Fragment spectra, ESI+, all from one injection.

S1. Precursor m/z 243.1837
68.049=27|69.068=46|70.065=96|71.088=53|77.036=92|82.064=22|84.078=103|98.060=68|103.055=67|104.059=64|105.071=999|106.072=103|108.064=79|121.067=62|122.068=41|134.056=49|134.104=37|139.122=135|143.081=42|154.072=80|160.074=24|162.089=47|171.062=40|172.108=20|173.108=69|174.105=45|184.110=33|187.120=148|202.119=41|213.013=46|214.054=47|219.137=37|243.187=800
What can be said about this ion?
Candidate ion formulas, none certain: C16H23N2+, score 0.28. Precursor loses C4H8 to 187.120. Fragments with one fitting formula: 70.065 C4H8N+. Retention 102 s.

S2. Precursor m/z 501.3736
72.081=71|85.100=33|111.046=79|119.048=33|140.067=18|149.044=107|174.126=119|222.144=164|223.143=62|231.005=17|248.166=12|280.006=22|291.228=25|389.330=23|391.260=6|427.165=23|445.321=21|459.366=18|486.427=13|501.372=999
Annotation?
Precursor loses C2H2O to 459.366. Fragments with one fitting formula: 85.100 C6H13+, 72.081 C4H10N+. Retention 170 s.

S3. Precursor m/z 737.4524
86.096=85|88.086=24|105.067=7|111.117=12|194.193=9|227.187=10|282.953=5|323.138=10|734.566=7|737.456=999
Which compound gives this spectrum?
Fragments with one fitting formula: 111.117 C8H15+, 88.086 C3H10N3+, 86.096 C5H12N+. Commonly read as 86.096 (leucine or isoleucine immonium), though other structures fit. Retention 194 s.

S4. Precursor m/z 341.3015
55.055=176 (C4H7+)|57.032=297 (C3H5O+)|57.068=999 (C4H9+)|67.053=260 (C5H7+)|69.068=295|71.087=444 (C5H11+)|73.051=66|79.055=90 (C6H7+)|93.071=246 (C7H9+)|95.083=47|97.062=32|97.103=252|135.083=44|201.240=98|228.908=53
Which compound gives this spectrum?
Tentatively the lipid MG 18:0 (C21H42O4, [M+H-H2O]+). Retention 207 s.

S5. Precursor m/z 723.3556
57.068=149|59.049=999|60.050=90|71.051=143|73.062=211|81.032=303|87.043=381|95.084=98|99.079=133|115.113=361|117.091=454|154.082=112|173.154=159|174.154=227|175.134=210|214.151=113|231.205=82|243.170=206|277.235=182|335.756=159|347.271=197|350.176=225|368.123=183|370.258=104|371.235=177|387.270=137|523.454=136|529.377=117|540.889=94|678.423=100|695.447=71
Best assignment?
Fragments with one fitting formula: 115.113 C7H15O+, 87.043 C4H7O2+, 59.049 C3H7O+, 57.068 C4H9+. Retention 208 s.

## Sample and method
Sample origin: Antarctic bacteria
Instrument: Agilent QTOF
Study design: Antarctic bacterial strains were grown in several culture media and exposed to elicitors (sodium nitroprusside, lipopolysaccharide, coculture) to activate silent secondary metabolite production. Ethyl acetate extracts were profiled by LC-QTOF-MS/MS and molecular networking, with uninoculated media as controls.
Sample: treatment: untreated control; medium: M1
Data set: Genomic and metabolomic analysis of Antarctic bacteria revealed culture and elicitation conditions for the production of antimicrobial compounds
